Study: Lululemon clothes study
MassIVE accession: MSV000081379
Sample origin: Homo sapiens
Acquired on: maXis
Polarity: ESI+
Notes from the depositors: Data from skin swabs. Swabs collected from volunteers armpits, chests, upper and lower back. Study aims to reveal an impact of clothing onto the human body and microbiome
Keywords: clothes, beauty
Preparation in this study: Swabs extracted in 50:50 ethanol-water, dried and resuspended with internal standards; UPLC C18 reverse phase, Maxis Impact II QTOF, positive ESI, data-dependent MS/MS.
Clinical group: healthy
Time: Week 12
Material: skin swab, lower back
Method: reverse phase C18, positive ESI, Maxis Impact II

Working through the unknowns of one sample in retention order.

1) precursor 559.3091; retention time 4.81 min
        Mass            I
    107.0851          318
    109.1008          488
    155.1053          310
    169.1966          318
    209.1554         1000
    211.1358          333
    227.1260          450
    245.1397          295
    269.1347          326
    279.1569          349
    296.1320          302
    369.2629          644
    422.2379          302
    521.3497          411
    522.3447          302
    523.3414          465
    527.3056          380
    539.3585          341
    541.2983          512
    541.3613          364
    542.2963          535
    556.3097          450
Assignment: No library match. No confident formula. Losses from the precursor: H2O to 541.2983. Low-mass fragments fit 169.1966 C12H25+.

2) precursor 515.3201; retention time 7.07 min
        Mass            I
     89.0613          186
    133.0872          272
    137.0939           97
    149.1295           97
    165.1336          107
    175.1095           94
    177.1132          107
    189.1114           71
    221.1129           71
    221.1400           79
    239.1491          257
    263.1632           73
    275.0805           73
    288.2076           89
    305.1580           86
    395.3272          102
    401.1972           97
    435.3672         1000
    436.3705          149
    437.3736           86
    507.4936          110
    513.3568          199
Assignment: Best ion formula, uncertain: C24H51O9S+. This scan alone may not settle the call.
Peaks:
  89.0613: C4H9O2+
  133.0872: C6H13O3+
  177.1132: C8H17O4+
  189.1114: C9H17O4+
  221.1400: C10H21O5+
  263.1632: C16H23O3+
  275.0805: C8H19O8S+
  435.3672: C24H51O6+
Candidates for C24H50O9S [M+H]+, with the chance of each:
  CCCCCCCCCCCCCCOCCOCCOCCOCCOCCOS(=O)(=O)O 0.24
  something else 0.76

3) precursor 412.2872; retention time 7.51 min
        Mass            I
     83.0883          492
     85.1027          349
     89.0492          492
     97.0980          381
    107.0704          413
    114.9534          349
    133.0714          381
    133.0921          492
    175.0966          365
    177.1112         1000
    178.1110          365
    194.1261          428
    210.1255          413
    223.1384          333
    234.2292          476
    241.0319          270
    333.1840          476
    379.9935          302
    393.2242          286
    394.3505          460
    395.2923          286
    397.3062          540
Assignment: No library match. No confident formula. Low-mass fragments fit 85.1027 C6H13+.

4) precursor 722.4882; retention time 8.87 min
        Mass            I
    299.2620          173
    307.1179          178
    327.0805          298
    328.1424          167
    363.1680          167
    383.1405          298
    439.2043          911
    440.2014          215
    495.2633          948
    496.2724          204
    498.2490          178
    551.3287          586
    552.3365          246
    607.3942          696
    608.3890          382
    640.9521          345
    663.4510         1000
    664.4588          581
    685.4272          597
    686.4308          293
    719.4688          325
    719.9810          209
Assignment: Best ion formula, uncertain: C44H69NO5P+.
Peaks:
  363.1680: C20H28O4P+
  439.2043: C26H32O4P+
  440.2014: C25H31NO4P+
  495.2633: C30H40O4P+
  551.3287: C34H48O4P+
  607.3942: C38H56O4P+
  608.3890: C37H55NO4P+
  663.4510: C42H64O4P+

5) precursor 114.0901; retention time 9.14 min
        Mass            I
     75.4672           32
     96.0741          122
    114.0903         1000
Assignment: Ion formula C6H12NO+; adduct and structure open. This scan alone may not settle the call.
